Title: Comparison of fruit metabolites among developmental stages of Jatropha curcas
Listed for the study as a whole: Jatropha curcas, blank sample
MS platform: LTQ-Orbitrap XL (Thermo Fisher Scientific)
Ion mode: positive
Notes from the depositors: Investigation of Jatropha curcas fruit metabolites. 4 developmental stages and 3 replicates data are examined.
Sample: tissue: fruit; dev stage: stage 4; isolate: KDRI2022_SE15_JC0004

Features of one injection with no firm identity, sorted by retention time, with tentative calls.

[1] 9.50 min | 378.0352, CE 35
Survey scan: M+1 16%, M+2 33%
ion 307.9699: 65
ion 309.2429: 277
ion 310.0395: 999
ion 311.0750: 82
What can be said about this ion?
Likely inorganic or metal-containing ion. This scan alone may not settle the call. Estimated probability 0.78.

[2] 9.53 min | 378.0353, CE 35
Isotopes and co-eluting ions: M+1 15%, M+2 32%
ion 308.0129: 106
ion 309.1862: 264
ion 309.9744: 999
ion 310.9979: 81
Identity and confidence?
Likely inorganic or metal-containing ion. This scan alone may not settle the call. Estimated probability 0.78.

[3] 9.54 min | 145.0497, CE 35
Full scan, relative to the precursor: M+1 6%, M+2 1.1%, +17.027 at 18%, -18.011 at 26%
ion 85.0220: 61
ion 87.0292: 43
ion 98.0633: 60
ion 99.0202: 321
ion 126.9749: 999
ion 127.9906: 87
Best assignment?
Ion formula probably C6H9O4+. This scan alone may not settle the call. Much of the strong signal is not assigned to this ion.

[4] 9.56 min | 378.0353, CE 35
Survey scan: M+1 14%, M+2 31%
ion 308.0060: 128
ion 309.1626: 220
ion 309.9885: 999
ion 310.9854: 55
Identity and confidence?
Likely inorganic or metal-containing ion. This scan alone may not settle the call. Estimated probability 0.78.

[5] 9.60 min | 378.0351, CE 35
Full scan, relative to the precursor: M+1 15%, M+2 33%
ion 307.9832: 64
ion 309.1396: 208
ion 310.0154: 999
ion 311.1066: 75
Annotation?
Likely inorganic or metal-containing ion. This scan alone may not settle the call. Estimated probability 0.78.

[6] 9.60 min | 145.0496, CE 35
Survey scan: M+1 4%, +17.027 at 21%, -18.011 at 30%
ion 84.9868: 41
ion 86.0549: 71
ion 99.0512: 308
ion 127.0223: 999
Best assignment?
Ion formula probably C6H9O4+. This scan alone may not settle the call. Much of the strong signal is not assigned to this ion.

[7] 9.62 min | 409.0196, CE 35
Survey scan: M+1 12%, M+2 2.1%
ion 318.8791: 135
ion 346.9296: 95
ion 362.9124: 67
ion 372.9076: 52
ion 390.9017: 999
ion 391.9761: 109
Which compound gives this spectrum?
Likely inorganic or metal-containing ion. This scan alone may not settle the call. Estimated probability 0.78.

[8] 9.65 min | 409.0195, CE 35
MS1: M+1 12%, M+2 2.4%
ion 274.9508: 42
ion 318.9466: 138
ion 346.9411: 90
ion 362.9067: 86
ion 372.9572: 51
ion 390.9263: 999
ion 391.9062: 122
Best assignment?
Likely inorganic or metal-containing ion. This scan alone may not settle the call. Estimated probability 0.78.

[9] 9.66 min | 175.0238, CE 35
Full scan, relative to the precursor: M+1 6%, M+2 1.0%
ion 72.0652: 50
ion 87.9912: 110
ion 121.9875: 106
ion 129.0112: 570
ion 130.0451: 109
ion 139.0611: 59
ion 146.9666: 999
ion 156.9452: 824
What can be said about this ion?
Likely inorganic or metal-containing ion. This scan alone may not settle the call. Estimated probability 0.78.

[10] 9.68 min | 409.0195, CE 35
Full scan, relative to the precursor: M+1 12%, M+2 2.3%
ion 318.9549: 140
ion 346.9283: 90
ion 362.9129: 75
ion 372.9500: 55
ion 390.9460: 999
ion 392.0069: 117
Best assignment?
Likely inorganic or metal-containing ion. This scan alone may not settle the call. Estimated probability 0.78.

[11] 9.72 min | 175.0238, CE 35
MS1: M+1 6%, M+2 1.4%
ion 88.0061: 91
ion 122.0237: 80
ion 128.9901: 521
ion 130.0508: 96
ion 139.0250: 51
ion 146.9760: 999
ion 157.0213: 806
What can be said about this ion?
Likely inorganic or metal-containing ion. This scan alone may not settle the call. Estimated probability 0.78.

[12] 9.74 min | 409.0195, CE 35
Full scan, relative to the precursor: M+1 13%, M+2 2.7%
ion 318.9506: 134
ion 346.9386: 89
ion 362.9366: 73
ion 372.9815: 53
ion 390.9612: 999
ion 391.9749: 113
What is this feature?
Likely inorganic or metal-containing ion. This scan alone may not settle the call. Estimated probability 0.78.

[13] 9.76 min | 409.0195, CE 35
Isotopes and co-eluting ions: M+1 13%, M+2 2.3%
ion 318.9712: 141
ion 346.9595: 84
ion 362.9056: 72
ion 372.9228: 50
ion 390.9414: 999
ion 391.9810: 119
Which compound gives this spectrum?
Likely inorganic or metal-containing ion. This scan alone may not settle the call. Estimated probability 0.78.

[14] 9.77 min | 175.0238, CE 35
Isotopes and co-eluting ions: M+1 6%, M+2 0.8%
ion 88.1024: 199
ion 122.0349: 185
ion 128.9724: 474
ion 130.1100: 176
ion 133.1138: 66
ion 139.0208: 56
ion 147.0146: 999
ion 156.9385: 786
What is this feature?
Likely inorganic or metal-containing ion. Estimated probability 0.80.

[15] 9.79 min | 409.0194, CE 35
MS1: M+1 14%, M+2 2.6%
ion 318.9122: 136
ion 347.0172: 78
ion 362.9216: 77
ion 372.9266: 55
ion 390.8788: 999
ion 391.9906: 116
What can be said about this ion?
Likely inorganic or metal-containing ion. Estimated probability 0.65.

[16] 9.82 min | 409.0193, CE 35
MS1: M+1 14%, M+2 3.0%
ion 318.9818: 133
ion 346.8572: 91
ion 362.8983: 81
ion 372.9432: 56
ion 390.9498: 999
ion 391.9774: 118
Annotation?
Likely inorganic or metal-containing ion. This scan alone may not settle the call. Estimated probability 0.78.

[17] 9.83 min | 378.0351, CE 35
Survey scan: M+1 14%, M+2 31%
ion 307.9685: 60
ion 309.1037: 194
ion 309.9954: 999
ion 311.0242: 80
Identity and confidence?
Likely inorganic or metal-containing ion. This scan alone may not settle the call. Estimated probability 0.78.

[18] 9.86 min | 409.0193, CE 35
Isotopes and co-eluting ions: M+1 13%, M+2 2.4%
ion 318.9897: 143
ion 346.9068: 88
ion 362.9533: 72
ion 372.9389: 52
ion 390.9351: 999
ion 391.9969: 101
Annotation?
Likely inorganic or metal-containing ion. This scan alone may not settle the call. Estimated probability 0.78.

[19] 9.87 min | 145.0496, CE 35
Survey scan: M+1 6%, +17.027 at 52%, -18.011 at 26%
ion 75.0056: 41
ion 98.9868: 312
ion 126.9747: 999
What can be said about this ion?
Ion formula probably C6H9O4+. Much of the strong signal is not assigned to this ion.
